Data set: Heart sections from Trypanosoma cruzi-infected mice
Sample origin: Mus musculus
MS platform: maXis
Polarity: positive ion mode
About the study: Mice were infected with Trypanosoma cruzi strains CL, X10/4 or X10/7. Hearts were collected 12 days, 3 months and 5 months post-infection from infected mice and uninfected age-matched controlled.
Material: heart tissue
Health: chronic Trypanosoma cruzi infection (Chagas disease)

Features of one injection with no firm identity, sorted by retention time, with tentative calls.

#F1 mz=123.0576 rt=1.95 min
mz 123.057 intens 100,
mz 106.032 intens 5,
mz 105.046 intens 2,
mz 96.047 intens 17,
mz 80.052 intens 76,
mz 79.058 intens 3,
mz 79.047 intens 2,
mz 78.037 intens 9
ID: Mass differences fit HCN to 96.047, HNCO to 80.052, CH3NO to 78.037.

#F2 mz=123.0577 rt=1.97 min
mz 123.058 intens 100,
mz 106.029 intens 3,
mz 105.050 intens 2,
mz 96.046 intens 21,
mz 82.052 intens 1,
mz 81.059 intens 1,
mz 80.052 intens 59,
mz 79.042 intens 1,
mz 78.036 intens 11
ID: Mass differences fit HCN to 96.046, HNCO to 80.052, CH3NO to 78.036.

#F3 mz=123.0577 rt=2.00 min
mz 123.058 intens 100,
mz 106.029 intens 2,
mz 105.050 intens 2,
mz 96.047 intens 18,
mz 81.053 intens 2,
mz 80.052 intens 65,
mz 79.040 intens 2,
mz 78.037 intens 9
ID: Mass differences fit HCN to 96.047, HNCO to 80.052, CH3NO to 78.037.

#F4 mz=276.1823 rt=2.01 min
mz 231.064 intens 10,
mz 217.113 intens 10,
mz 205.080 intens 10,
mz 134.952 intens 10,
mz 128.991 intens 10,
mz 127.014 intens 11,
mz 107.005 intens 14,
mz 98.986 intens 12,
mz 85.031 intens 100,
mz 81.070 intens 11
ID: Ion formula probably C13H26NO5+. A better scan would help confirm this. Much of the strong signal is not assigned to this ion.

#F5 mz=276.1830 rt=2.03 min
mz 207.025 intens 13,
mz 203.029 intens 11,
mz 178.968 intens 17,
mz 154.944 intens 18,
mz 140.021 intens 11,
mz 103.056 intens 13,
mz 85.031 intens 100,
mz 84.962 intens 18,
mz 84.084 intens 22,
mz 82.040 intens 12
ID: Ion formula probably C13H26NO5+. A better scan would help confirm this. Much of the strong signal is not assigned to this ion.

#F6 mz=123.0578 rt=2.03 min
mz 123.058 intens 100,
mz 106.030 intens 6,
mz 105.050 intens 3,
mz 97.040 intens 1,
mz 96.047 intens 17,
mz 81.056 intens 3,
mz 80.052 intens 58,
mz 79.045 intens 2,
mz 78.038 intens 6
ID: Mass differences fit HCN to 96.047, HNCO to 80.052.

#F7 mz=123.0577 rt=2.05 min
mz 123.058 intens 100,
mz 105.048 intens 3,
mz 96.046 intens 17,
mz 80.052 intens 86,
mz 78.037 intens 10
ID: Mass differences fit HCN to 96.046, HNCO to 80.052, CH3NO to 78.037. By mass alone: 96.046 C5H6NO+.

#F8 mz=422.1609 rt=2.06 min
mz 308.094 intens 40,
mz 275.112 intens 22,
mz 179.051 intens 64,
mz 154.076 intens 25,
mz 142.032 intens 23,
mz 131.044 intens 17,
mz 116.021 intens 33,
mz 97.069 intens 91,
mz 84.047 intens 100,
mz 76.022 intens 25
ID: Ion formula probably C16H28N3O8S+.
Peak formulas, by exact mass: m/z 76.022 C2H6NS+; m/z 131.044 C4H7N2O3+; m/z 142.032 C6H8NOS+; m/z 275.112 C12H19O7+ loss of C4H9N3OS
Structure candidates for C16H27N3O8S [M+H]+, most likely first: CCC(O)C(CC=O)SCC(NC(=O)CCC(N)C(=O)O)C(=O)NCC(=O)O (in silico) (0.12); none of these (0.88)

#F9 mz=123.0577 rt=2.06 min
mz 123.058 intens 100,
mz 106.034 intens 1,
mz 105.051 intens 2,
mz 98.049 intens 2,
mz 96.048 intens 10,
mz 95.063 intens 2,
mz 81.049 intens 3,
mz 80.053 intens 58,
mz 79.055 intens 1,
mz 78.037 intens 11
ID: Mass differences fit HCN to 96.048, HNCO to 80.053, CH3NO to 78.037.

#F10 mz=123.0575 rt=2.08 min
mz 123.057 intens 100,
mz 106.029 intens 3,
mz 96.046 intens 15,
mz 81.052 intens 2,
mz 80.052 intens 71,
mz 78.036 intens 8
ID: Mass differences fit HCN to 96.046, HNCO to 80.052, CH3NO to 78.036.

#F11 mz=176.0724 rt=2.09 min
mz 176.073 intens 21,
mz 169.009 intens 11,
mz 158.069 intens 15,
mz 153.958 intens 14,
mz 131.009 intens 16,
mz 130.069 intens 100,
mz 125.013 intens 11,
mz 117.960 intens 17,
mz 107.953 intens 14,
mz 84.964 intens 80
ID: Composition C10H10NO2+; not identified further. A better scan would help confirm this. Much of the strong signal is not assigned to this ion.

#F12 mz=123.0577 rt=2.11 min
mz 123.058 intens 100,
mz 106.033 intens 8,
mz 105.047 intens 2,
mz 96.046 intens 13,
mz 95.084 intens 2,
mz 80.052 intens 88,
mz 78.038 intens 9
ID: Mass differences fit HCN to 96.046, HNCO to 80.052.

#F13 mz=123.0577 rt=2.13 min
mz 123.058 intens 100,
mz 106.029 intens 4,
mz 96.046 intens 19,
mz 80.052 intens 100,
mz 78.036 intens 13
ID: Mass differences fit HCN to 96.046, HNCO to 80.052, CH3NO to 78.036.

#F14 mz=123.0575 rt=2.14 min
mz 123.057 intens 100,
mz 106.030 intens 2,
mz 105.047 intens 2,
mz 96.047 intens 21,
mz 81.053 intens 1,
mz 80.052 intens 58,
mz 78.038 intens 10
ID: Mass differences fit HCN to 96.047, HNCO to 80.052.

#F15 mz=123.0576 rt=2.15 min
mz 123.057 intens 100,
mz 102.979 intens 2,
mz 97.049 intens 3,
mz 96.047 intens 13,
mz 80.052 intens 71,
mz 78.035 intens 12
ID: Mass differences fit HCN to 96.047, HNCO to 80.052, CH3NO to 78.035.

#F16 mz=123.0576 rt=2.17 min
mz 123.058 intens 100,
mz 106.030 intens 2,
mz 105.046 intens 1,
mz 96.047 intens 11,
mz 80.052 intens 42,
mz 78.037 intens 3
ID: Mass differences fit HCN to 96.047, HNCO to 80.052.

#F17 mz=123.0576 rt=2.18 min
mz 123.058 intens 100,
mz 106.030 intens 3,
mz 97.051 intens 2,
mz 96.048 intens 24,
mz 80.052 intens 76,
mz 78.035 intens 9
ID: Mass differences fit HCN to 96.048, HNCO to 80.052, CH3NO to 78.035.

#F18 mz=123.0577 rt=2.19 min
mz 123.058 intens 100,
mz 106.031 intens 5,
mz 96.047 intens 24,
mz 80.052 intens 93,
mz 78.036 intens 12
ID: Mass differences fit HCN to 96.047, HNCO to 80.052, CH3NO to 78.036.

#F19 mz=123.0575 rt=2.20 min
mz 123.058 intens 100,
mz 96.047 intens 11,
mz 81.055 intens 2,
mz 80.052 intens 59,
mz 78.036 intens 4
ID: Ion formula probably C3H11N2OS+. May be an in-source fragment.

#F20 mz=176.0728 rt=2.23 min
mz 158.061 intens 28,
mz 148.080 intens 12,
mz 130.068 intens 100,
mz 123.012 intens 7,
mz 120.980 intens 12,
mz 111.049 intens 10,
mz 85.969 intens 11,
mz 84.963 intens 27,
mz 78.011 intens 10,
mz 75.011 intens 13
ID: Candidate ion formulas, none certain: C7H14NO2S+ (score 0.37, explains 55%). Mass differences fit H2O to 158.061, CH2O2 to 130.068.

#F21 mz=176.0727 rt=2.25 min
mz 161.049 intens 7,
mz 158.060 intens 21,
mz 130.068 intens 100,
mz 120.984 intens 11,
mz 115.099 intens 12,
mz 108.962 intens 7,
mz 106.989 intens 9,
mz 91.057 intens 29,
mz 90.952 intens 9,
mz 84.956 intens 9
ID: Ion formula probably C10H10NO2+. A better scan would help confirm this.

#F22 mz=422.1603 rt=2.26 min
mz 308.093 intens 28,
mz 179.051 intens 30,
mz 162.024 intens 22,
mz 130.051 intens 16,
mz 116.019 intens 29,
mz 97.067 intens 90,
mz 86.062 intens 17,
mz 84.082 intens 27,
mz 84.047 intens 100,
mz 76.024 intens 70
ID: Ion C16H28N3O8S+, likely [M+H]+ of C16H27N3O8S; structure open. Much of the strong signal is not assigned to this ion.

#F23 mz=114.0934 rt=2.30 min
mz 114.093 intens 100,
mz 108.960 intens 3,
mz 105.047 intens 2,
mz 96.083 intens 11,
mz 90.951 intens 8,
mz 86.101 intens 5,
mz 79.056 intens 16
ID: Mass differences fit H2O to 96.083, H2O + NH3 to 79.056.

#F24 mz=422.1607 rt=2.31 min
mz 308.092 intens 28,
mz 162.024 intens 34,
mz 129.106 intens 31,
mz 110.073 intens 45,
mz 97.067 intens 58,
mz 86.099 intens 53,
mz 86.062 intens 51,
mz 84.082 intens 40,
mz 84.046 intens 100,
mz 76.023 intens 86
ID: Ion C16H28N3O8S+, likely [M+H]+ of C16H27N3O8S; structure open.
Peak formulas, by exact mass: m/z 84.082 C5H10N+; m/z 86.062 C4H8NO+; m/z 97.067 C6H9O+

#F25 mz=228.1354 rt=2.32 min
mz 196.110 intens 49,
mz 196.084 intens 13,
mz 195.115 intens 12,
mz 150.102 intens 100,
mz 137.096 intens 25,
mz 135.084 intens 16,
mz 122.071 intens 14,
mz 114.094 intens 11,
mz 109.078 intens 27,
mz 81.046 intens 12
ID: Ion formula probably C10H18N3O3+. A better scan would help confirm this.
Peak formulas, by exact mass: m/z 81.046 C4H5N2+ loss of C6H13NO3; m/z 109.078 C6H9N2+ loss of C4H9NO3; m/z 122.071 C6H8N3+ loss of C4H10O3; m/z 137.096 C9H13O+ loss of CH5N3O2; m/z 150.102 C8H12N3+ loss of C2H6O3

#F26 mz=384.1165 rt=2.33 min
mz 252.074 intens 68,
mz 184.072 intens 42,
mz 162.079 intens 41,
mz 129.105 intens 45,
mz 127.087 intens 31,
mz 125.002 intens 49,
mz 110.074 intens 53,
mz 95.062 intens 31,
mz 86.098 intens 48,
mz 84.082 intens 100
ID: Candidate ion formulas, none certain: C12H23N3O9P+ (score 0.10, explains 86%). Mass differences fit C5H8O4 to 252.074. By mass alone: 95.062 C5H7N2+, 86.098 C5H12N+, 84.082 C5H10N+. Often a marker: 84.082 (lysine or pipecolate immonium); isomers are possible.

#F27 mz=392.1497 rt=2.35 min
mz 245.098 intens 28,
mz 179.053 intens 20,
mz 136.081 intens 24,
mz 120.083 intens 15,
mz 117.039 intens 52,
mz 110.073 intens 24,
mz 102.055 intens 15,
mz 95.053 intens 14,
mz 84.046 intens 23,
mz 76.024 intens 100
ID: Ion formula probably C19H26N3O2S2+. A better scan would help confirm this.

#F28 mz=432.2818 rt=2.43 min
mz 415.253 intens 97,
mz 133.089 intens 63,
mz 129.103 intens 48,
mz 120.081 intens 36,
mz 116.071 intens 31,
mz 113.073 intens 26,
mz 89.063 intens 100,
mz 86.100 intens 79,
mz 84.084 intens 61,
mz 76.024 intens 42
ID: Ion formula probably C18H42NO10+. The call may need more than this one scan. Much of the strong signal is not assigned to this ion.

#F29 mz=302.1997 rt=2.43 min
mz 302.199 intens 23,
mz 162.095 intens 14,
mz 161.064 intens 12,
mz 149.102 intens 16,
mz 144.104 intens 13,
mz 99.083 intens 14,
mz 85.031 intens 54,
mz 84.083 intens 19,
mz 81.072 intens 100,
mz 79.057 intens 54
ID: Ion formula probably C15H28NO5+. A better scan would help confirm this. Much of the strong signal is not assigned to this ion.

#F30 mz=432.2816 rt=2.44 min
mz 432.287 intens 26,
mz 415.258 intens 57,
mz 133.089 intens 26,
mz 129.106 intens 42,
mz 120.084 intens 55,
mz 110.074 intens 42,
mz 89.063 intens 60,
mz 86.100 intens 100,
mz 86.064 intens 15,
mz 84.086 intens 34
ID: Ion formula probably C18H42NO10+. The call may need more than this one scan. Much of the strong signal is not assigned to this ion.
